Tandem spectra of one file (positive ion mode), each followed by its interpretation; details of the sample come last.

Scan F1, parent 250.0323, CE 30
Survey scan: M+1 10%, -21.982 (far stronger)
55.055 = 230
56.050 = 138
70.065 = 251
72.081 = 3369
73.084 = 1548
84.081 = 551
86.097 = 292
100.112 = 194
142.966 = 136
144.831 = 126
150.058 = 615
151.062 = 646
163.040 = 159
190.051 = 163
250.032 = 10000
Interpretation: The ion is C9H9NNaO6+. Another ion of the same compound would help confirm this. Retention time: 197 s.

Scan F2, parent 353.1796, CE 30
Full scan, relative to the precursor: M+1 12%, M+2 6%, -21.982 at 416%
70.065 = 258 (C4H8N+)
72.081 = 177 (C4H10N+)
84.081 = 250 (C5H10N+)
86.097 = 135
112.037 = 226 (C3H7NNaO2+)
183.074 = 536 (C6H12N2NaO3+)
236.101 = 138
254.111 = 3740 (C9H17N3NaO4+ (C5H9NO lost))
353.180 = 10000 (precursor)
Interpretation: [M+Na]+ of C14H26N4O5; a weak lead is CC(N)C(=O)NC(C)C(=O)NC(C)C(=O)NC(C(=O)O)C(C)C or something close to it. Retention time: 197 s.
Chance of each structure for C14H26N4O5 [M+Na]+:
- CC(N)C(=O)NC(C)C(=O)NC(C)C(=O)NC(C(=O)O)C(C)C (52%)
- none of these (48%)

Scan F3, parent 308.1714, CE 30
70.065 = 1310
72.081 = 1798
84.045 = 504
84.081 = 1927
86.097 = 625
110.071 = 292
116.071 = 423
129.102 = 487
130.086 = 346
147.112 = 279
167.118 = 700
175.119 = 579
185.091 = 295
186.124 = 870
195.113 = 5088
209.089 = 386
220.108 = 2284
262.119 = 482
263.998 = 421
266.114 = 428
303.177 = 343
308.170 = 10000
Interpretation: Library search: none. Formula candidates: C14H22N5O3+ (86% of fragment height). Low-mass fragments fit 167.118 C9H15N2O+, 130.086 C6H12NO2+, 129.102 C6H13N2O+, 116.071 C5H10NO2+, 110.071 C5H8N3+, 86.097 C5H12N+, 84.081 C5H10N+, 84.045 C4H6NO+, 72.081 C4H10N+, 70.065 C4H8N+. Retention time: 198 s.

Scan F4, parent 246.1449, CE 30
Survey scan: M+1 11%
69.070 = 1536 (C5H9+)
70.065 = 534 (C4H8N+)
86.097 = 3462 (C5H12N+)
87.056 = 4185 (C3H7N2O+)
98.024 = 1120 (C4H4NO2+)
110.024 = 1262 (C5H4NO2+)
116.071 = 568 (C5H10NO2+)
124.040 = 627 (C6H6NO2+)
132.102 = 2374 (C6H14NO2+)
141.102 = 5537 (C7H13N2O+)
143.119 = 880 (C7H15N2O+)
155.118 = 684 (C8H15N2O+ (C2H5NO3 lost))
166.086 = 7207 (C9H12NO2+ (CH8N2O2 lost))
169.097 = 536 (C8H13N2O2+ (C2H7NO2 lost))
183.113 = 1002 (C9H15N2O2+ (CH5NO2 lost))
187.108 = 5298 (C8H15N2O3+ (C2H5NO lost))
200.140 = 3940 (C9H18N3O2+ (CH2O2 lost))
211.108 = 496 (C10H15N2O3+ (H2O + NH3 lost))
212.092 = 10000
228.136 = 629
229.119 = 9370 (C10H17N2O4+ (NH3 lost))
246.145 = 3450 (precursor)
Interpretation: C10H20N3O4+; most likely C10H19N3O4 as [M+H]+. No structure assigned. Likely class: Carboxylic acids and derivatives. Retention time: 198 s.
Chance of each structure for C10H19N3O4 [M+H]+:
- Asparaginyl-Isoleucine, CCC(C)C(NC(=O)C(N)CC(N)=O)C(=O)O (18%)
- Asn-Leu, CC(C)CC(NC(=O)C(N)CC(N)=O)C(=O)O (4%)
- none of these (78%)

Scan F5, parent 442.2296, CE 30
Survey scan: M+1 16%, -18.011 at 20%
70.065 = 316 (C4H8N+)
84.081 = 172 (C5H10N+)
86.097 = 74 (C5H12N+)
116.071 = 201 (C5H10NO2+)
129.103 = 76 (C6H13N2O+)
130.087 = 104 (C6H12NO2+)
158.081 = 190 (C7H12NO3+)
180.113 = 826 (C9H14N3O+)
215.140 = 294 (C10H19N2O3+)
241.166 = 100 (C11H21N4O2+)
243.146 = 272 (C10H19N4O3+)
285.156 = 923 (C12H21N4O4+)
293.197 = 126 (C15H25N4O2+)
295.178 = 154 (C14H23N4O3+)
311.207 = 86
337.187 = 1346 (C16H25N4O4+)
354.215 = 84
355.197 = 395 (C16H27N4O5+ (C3H5NO2 lost))
396.222 = 130
400.218 = 545 (C17H30N5O6+ (C2H2O lost))
424.224 = 76
442.230 = 10000 (precursor)
Interpretation: C19H32N5O7+; most likely C19H31N5O7 as [M+H]+. No structure assigned. Likely class: Carboxylic acids and derivatives. Retention time: 198 s.

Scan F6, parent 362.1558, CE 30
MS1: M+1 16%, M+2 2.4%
86.097 = 5942 (C5H12N+)
155.118 = 638 (C8H15N2O+)
183.113 = 506 (C9H15N2O2+)
184.097 = 439 (C9H14NO3+)
201.123 = 10000 (C9H17N2O3+)
229.118 = 4480 (C10H17N2O4+)
344.145 = 334
362.155 = 836 (precursor)
Interpretation: [M+H]+ of C14H23N3O8; a weak lead is Asp-Leu-Asp, CC(C)CC(NC(=O)C(N)CC(=O)O)C(=O)NC(CC(=O)O)C(=O)O or something close to it. Likely class: Peptidomimetics. Retention time: 199 s.
Chance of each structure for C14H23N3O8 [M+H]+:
- Asp-Ile-Asp, CCC(C)C(NC(=O)C(N)CC(=O)O)C(=O)NC(CC(=O)O)C(=O)O (10%)
- Asp-Leu-Asp, CC(C)CC(NC(=O)C(N)CC(=O)O)C(=O)NC(CC(=O)O)C(=O)O (8%)
- CC(C)CC(NC(=O)CC(N)C(=O)O)C(=O)NC(CC(=O)O)C(=O)O (in silico) (4%)
- none of these (78%)

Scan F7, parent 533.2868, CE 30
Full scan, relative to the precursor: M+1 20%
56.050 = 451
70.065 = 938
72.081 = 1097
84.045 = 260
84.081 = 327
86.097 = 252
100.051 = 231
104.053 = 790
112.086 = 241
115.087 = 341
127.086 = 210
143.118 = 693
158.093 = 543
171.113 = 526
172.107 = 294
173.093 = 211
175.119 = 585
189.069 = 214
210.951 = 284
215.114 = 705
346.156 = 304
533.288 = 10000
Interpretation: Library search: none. No formula scored well. Low-mass fragments fit 173.093 C7H13N2O3+, 171.113 C8H15N2O2+, 158.093 C6H12N3O2+, 143.118 C7H15N2O+, 127.086 C6H11N2O+, 115.087 C5H11N2O+, 100.051 C3H6N3O+, 84.081 C5H10N+, 72.081 C4H10N+, 70.065 C4H8N+, 56.050 C3H6N+. Retention time: 199 s.

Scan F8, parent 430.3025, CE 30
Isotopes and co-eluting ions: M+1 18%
70.065 = 759 (C4H8N+)
72.081 = 1730 (C4H10N+)
84.045 = 279 (C4H6NO+)
84.081 = 1385 (C5H10N+)
86.097 = 3000 (C5H12N+)
110.072 = 254 (C5H8N3+)
129.102 = 1572 (C6H13N2O+)
130.086 = 1055 (C6H12NO2+)
132.102 = 551 (C6H14NO2+)
143.118 = 673 (C7H15N2O+)
147.113 = 2412 (C6H15N2O2+)
157.134 = 2382 (C8H17N2O+)
171.113 = 368 (C8H15N2O2+)
185.129 = 840 (C9H17N2O2+)
203.139 = 1488 (C9H19N2O3+)
204.143 = 294
215.139 = 316 (C10H19N2O3+)
246.181 = 1003 (C11H24N3O3+)
260.197 = 453 (C12H26N3O3+)
283.139 = 313
284.197 = 279 (C14H26N3O3+)
430.304 = 10000 (precursor)
Interpretation: [M+H]+ of C20H39N5O5; a weak lead is CCC(C)C(N)C(=O)NC(C(=O)NC(C)C(=O)NC(CCCCN)C(=O)O)C(C)C or something close to it. Likely class: Polypeptides. Retention time: 199 s.

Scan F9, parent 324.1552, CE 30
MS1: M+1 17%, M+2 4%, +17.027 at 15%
70.065 = 408 (C4H8N+)
72.081 = 896 (C4H10N+)
74.060 = 1681 (C3H8NO+)
84.045 = 527 (C4H6NO+)
84.081 = 1124 (C5H10N+)
86.097 = 599 (C5H12N+)
115.087 = 602 (C5H11N2O+)
120.081 = 10000 (C8H10N+)
130.087 = 448 (C6H12NO2+)
136.076 = 476 (C8H10NO+)
143.082 = 603 (C6H11N2O2+)
159.077 = 550 (C6H11N2O3+)
176.107 = 3726 (C11H14NO+)
177.087 = 3259 (C6H13N2O4+)
182.081 = 782 (C9H12NO3+)
186.092 = 476 (C12H12NO+)
195.113 = 388
219.114 = 398
221.129 = 4368 (C12H17N2O2+)
249.124 = 4934 (C13H17N2O3+ (C2H5NO2 lost))
306.145 = 1581 (C15H20N3O4+ (H2O lost))
324.157 = 2065 (precursor)
Interpretation: [M+H]+ of C15H21N3O5; a weak lead is Phe-Thr-Gly, CC(O)C(NC(=O)C(N)Cc1ccccc1)C(=O)NCC(=O)O or something close to it. Retention time: 200 s.
Chance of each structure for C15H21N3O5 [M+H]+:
- Phe-Thr-Gly, CC(O)C(NC(=O)C(N)Cc1ccccc1)C(=O)NCC(=O)O (53%)
- none of these (47%)

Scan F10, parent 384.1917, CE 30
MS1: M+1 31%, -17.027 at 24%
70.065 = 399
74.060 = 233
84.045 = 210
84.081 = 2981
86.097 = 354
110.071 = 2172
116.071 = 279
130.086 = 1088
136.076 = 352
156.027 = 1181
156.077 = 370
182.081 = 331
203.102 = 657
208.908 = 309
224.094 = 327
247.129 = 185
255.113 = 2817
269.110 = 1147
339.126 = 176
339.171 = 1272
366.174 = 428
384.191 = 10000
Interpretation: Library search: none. Formula candidates: C21H26N3O4+ (72% of fragment height). If right, neutral C21H25N3O4, [M+H]+. Assuming C21H26N3O4+: assigned ions: 339.171 C20H23N2O3+, 255.113 C15H15N2O2+, 203.102 C8H15N2O4+, 182.081 C9H12NO3+, 156.077 C6H10N3O2+, 136.076 C8H10NO+, 130.086 C6H12NO2+, 116.071 C5H10NO2+, 110.071 C5H8N3+, 86.097 C5H12N+, 84.081 C5H10N+, 84.045 C4H6NO+, 74.060 C3H8NO+, 70.065 C4H8N+. Neutral losses: CH3NO to 339.171. Retention time: 200 s.

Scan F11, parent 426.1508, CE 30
70.029 = 1419 (C3H4NO+)
70.065 = 2083 (C4H8N+)
84.045 = 2552 (C4H6NO+)
84.081 = 4240 (C5H10N+)
102.055 = 4838 (C4H8NO2+)
130.050 = 1526 (C5H8NO3+)
130.086 = 1363 (C6H12NO2+)
136.076 = 3019 (C8H10NO+)
165.055 = 1822 (C9H9O3+)
182.045 = 1945 (C8H8NO4+)
182.081 = 4928 (C9H12NO3+)
191.118 = 1239 (C11H15N2O+)
199.072 = 1177 (C8H11N2O4+)
217.082 = 6798 (C8H13N2O5+)
245.077 = 10000 (C9H13N2O6+)
276.180 = 1288
297.110 = 2726
297.163 = 2072
321.200 = 3024
337.233 = 1112
381.109 = 1673
381.220 = 7074
Interpretation: [M+H]+ of C18H23N3O9; a weak lead is Asp-Glu-Tyr, NC(CC(=O)O)C(=O)NC(CCC(=O)O)C(=O)NC(Cc1ccc(O)cc1)C(=O)O or something close to it. Likely class: Polypeptides. The spectrum may be mixed. Retention time: 201 s.
Chance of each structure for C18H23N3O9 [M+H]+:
- Asp-Glu-Tyr, NC(CC(=O)O)C(=O)NC(CCC(=O)O)C(=O)NC(Cc1ccc(O)cc1)C(=O)O (60%)
- none of these (40%)

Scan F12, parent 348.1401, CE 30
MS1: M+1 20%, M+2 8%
70.029 = 1372 (C3H4NO+)
70.065 = 707 (C4H8N+)
72.081 = 5044 (C4H10N+)
84.081 = 794 (C5H10N+)
86.097 = 2512 (C5H12N+)
88.040 = 4023 (C3H6NO2+)
118.086 = 2595 (C5H12NO2+)
120.066 = 572 (C4H10NO3+)
130.050 = 1409 (C5H8NO3+)
152.071 = 699 (C8H10NO2+)
157.061 = 891 (C6H9N2O3+)
158.045 = 2666 (C6H8NO4+)
185.056 = 3972 (C7H9N2O4+)
187.108 = 1201 (C8H15N2O3+)
203.067 = 1705 (C7H11N2O5+)
229.118 = 1431 (C10H17N2O4+)
231.061 = 10000 (C8H11N2O6+)
233.113 = 1108 (C9H17N2O5+)
266.115 = 751
284.125 = 1121 (C12H18N3O5+ (CH2O2 + H2O lost))
312.119 = 725 (C13H18N3O6+ (2 H2O lost))
348.138 = 2192 (precursor)
Interpretation: [M+H]+ of C13H21N3O8; a weak lead is Asp-Asp-Val, CC(C)C(NC(=O)C(CC(=O)O)NC(=O)C(N)CC(=O)O)C(=O)O or something close to it. Retention time: 202 s.
Chance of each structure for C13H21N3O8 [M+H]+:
- Asp-Asp-Val, CC(C)C(NC(=O)C(CC(=O)O)NC(=O)C(N)CC(=O)O)C(=O)O (29%)
- none of these (71%)

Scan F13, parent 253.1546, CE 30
60.045 = 2238 (C2H6NO+)
70.029 = 323
70.065 = 10000 (C4H8N+)
84.081 = 996 (C5H10N+)
86.097 = 373
88.076 = 1054 (C4H10NO+)
107.049 = 969 (C7H7O+)
110.071 = 1175
120.081 = 397
136.076 = 420 (C8H10NO+)
193.050 = 449
206.118 = 795 (C12H16NO2+ (CH5NO lost))
207.065 = 370
218.117 = 318
235.060 = 1532
235.144 = 2920 (C13H19N2O2+ (H2O lost))
236.128 = 475 (C13H18NO3+ (NH3 lost))
253.154 = 8506 (precursor)
Interpretation: C13H21N2O3+; most likely C13H20N2O3 as [M+H]+. No structure assigned. The spectrum may be mixed. Retention time: 202 s.
Chance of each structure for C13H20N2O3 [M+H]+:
- NCCC(O)CNC(=O)CCc1ccc(O)cc1 (in silico) (13%)
- none of these (87%)

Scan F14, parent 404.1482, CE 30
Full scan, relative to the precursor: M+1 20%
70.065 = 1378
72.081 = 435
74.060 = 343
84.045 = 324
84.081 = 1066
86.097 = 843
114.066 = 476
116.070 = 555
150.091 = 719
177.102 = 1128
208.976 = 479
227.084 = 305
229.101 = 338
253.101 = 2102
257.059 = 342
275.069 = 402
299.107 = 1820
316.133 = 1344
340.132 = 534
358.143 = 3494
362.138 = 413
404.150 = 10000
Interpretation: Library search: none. Formula candidates: C16H26N3O7S+ (89% of fragment height). Neutral losses: C2H2O to 362.138, CH2O2 to 358.143, CH2O2 + H2O to 340.132. Low-mass fragments fit 150.091 C9H12NO+, 116.070 C5H10NO2+, 114.066 C4H8N3O+, 86.097 C5H12N+, 84.081 C5H10N+, 84.045 C4H6NO+, 74.060 C3H8NO+, 72.081 C4H10N+, 70.065 C4H8N+. Retention time: 203 s.

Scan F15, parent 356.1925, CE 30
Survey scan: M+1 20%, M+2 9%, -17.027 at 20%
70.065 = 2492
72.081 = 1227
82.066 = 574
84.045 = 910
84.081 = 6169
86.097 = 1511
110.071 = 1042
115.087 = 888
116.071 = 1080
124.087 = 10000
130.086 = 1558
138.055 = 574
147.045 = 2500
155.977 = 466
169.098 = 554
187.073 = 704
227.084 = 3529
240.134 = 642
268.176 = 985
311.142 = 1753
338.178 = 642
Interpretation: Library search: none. No formula scored well. Low-mass fragments fit 169.098 C8H13N2O2+, 138.055 C7H8NO2+, 130.086 C6H12NO2+, 124.087 C6H10N3+, 116.071 C5H10NO2+, 115.087 C5H11N2O+, 110.071 C5H8N3+, 86.097 C5H12N+, 84.081 C5H10N+, 84.045 C4H6NO+, 72.081 C4H10N+, 70.065 C4H8N+. Retention time: 203 s.

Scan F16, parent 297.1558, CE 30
60.045 = 1403 (C2H6NO+)
69.070 = 702 (C5H9+)
70.065 = 1039 (C4H8N+)
72.081 = 901 (C4H10N+)
84.081 = 10000 (C5H10N+)
85.065 = 892 (C5H9O+)
86.097 = 2225 (C5H12N+)
110.071 = 611 (C5H8N3+)
110.096 = 1053 (C7H12N+)
116.071 = 568 (C5H10NO2+)
126.055 = 6720 (C6H8NO2+)
126.091 = 3030 (C7H12NO+)
130.086 = 5758 (C6H12NO2+)
154.086 = 1169 (C8H12NO2+)
156.077 = 621 (C6H10N3O2+)
172.097 = 733 (C8H14NO3+)
192.114 = 2518 (C10H14N3O+)
209.128 = 887 (C11H17N2O2+ (C2H4N2O2 lost))
237.134 = 602 (C11H17N4O2+ (C2H4O2 lost))
253.154 = 579
255.134 = 2881 (C12H19N2O4+ (CH2N2 lost))
279.138 = 1107
Interpretation: C13H21N4O4+; most likely C13H20N4O4 as [M+H]+. No structure assigned. The spectrum may be mixed. Retention time: 204 s.

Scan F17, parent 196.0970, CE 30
59.049 = 255 (C3H7O+)
89.060 = 1395 (C4H9O2+)
90.063 = 1316
96.045 = 4402 (C5H6NO+)
133.086 = 197
134.089 = 643
196.097 = 10000 (precursor)
Interpretation: Tentative composition C10H14NO3+. The spectrum may be mixed. Retention time: 205 s.

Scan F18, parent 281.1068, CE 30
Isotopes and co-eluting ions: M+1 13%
56.050 = 161
60.045 = 232 (C2H6NO+)
70.029 = 155
70.065 = 800 (C4H8N+)
72.081 = 1810 (C4H10N+)
80.979 = 163
81.045 = 211 (C4H5N2+)
84.045 = 326 (C4H6NO+)
84.081 = 900 (C5H10N+)
86.097 = 799 (C5H12N+)
116.071 = 183 (C5H10NO2+)
122.071 = 1494 (C6H8N3+)
123.079 = 4163 (C6H9N3+•)
129.102 = 292 (C6H13N2O+)
136.077 = 212 (C8H10NO+)
165.077 = 514 (C7H9N4O+)
182.081 = 257
209.013 = 243 (C7H5N4O2S+ (C5H12 lost))
209.032 = 260
235.145 = 303
263.092 = 513
281.107 = 10000 (precursor)
Interpretation: C12H17N4O2S+; most likely C12H16N4O2S as [M+H]+. No structure assigned. This scan alone may not settle the call. Retention time: 205 s.
Chance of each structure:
- Cc1ncc(Cn2c(C)c(CCO)sc2=O)c(N)n1 as [M+H]+ (38%)
- Cc1ncc(C[n+]2csc(CCOO)c2C)c(N)n1 as [M]+ (5%)
- CC1=C(CCO)S(=O)C=[N+]1Cc1cnc(C)nc1N as [M]+ (3%)
- none of these (54%)

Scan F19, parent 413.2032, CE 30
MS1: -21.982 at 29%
70.065 = 1393 (C4H8N+)
72.081 = 838 (C4H10N+)
84.081 = 3191 (C5H10N+)
86.096 = 857 (C5H12N+)
110.071 = 623 (C5H8N3+)
116.071 = 844 (C5H10NO2+)
122.071 = 478 (C6H8N3+)
123.075 = 555
127.087 = 522 (C6H11N2O+)
130.086 = 1133 (C6H12NO2+)
134.097 = 9385 (C9H12N+)
160.077 = 564
178.085 = 963 (C8H10N4O+•)
197.129 = 2440 (C10H17N2O2+)
203.031 = 804
209.141 = 1168 (C10H17N4O+)
241.118 = 1808 (C11H17N2O4+)
306.181 = 830 (C16H24N3O3+)
341.218 = 1266 (C16H29N4O4+ (C2O3 lost))
367.198 = 591 (C17H27N4O5+ (CH2O2 lost))
369.213 = 3291 (C17H29N4O5+ (CO2 lost))
413.206 = 10000 (precursor)
Interpretation: [M+H]+ of C18H28N4O7; best candidate, uncertain: Deoxypyridinoline, NC(CCc1c[n+](CCCCC(N)C(=O)O)cc(O)c1CC(N)C(=O)O)C(=O)[O-]. Retention time: 205 s.
Chance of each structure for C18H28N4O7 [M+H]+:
- Deoxypyridinoline, NC(CCc1c[n+](CCCCC(N)C(=O)O)cc(O)c1CC(N)C(=O)O)C(=O)[O-] (67%)
- none of these (33%)

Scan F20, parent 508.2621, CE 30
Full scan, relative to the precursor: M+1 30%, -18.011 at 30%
60.045 = 439 (C2H6NO+)
70.065 = 815 (C4H8N+)
74.060 = 962 (C3H8NO+)
84.081 = 698 (C5H10N+)
86.097 = 10000 (C5H12N+)
116.070 = 944 (C5H10NO2+)
143.082 = 745 (C6H11N2O2+)
161.092 = 637 (C6H13N2O3+)
171.076 = 1407 (C7H11N2O3+)
187.144 = 729 (C9H19N2O2+)
189.087 = 1833 (C7H13N2O4+)
207.097 = 2369 (C7H15N2O5+)
210.910 = 447
215.139 = 1350 (C10H19N2O3+)
284.160 = 4392 (C13H22N3O4+)
302.172 = 1874 (C13H24N3O5+)
320.183 = 1009 (C13H26N3O6+)
385.210 = 901
403.219 = 3162 (C17H31N4O7+)
453.487 = 390
472.240 = 445 (C20H34N5O8+ (2 H2O lost))
490.252 = 634 (C20H36N5O9+ (H2O lost))
Interpretation: C20H38N5O10+; most likely C20H37N5O10 as [M+H]+. No structure assigned. Retention time: 206 s.

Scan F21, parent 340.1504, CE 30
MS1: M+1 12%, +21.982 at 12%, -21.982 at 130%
60.045 = 556 (C2H6NO+)
70.065 = 1121 (C4H8N+)
72.081 = 551 (C4H10N+)
75.998 = 302
84.081 = 1256 (C5H10N+)
86.097 = 450 (C5H12N+)
87.056 = 1243 (C3H7N2O+)
110.071 = 555 (C5H8N3+)
114.067 = 342
116.070 = 443 (C5H10NO2+)
120.081 = 3665 (C8H10N+)
128.032 = 351
144.081 = 493 (C10H10N+)
162.092 = 988 (C10H12NO+)
207.113 = 10000 (C11H15N2O2+)
210.121 = 538
235.108 = 3167 (C12H15N2O3+)
322.139 = 1203 (C15H20N3O5+ (H2O lost))
Interpretation: [M+H]+ of C15H21N3O6; a weak lead is Ser-Phe-Ser, NC(CO)C(=O)NC(Cc1ccccc1)C(=O)NC(CO)C(=O)O or something close to it. Retention time: 206 s.
Chance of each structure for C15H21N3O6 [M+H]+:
- Ser-Phe-Ser, NC(CO)C(=O)NC(Cc1ccccc1)C(=O)NC(CO)C(=O)O (64%)
- Phe-Ser-Ser, NC(Cc1ccccc1)C(=O)NC(CO)C(=O)NC(CO)C(=O)O (3%)
- none of these (33%)

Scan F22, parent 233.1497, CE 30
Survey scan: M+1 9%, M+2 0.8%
56.050 = 922 (C3H6N+)
58.065 = 434 (C3H8N+)
74.060 = 10000 (C3H8NO+)
86.097 = 2043 (C5H12N+)
101.071 = 472 (C4H9N2O+)
132.102 = 3472 (C6H14NO2+)
187.144 = 3345 (C9H19N2O2+ (CH2O2 lost))
215.139 = 1104 (C10H19N2O3+ (H2O lost))
233.150 = 4519 (precursor)
Interpretation: C10H21N2O4+; most likely C10H20N2O4 as [M+H]+. No structure assigned. Likely class: Carboxylic acids and derivatives. Retention time: 207 s.
Chance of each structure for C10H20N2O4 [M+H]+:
- Threonylleucine, CC(C)CC(NC(=O)C(N)C(C)O)C(=O)O (30%)
- Thr-Ile, CCC(C)C(NC(=O)C(N)C(C)O)C(=O)O (10%)
- none of these (60%)

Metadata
Mass spectrometer: Thermo Q Exactive Orbitrap
Run type: pooled QC
Run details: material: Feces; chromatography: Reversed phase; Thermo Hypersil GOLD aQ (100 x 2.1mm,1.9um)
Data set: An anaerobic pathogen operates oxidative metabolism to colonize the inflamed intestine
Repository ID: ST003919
